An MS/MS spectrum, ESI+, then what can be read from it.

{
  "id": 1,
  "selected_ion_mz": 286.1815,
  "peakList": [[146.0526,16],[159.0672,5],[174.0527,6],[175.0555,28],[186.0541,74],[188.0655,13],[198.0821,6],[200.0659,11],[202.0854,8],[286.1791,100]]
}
Likely formula C18H23NO2 ([M+H]+, ion C18H24NO2+). Estimated probability 0.77. Retention 405 s.
Ranked candidates for C18H23NO2 [M+H]+: 1-hydroxy-2-(non-1-en-1-yl)quinolin-4-one, CCCCCCCC=Cc1cc(=O)c2ccccc2n1O: 44%; CC1(C)CC(=Cc2nc3cc(O)ccc3o2)CC(C)(C)C1: 7%; CC1(C)CC(=Cc2nc3ccc(O)cc3o2)CC(C)(C)C1: 4%; something else: 45%

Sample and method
Source: Pseudomonas aeruginosa
Acquired on: microTOF LC
Extract: ethyl acetate/methanol
Strain: PA14
Genotype: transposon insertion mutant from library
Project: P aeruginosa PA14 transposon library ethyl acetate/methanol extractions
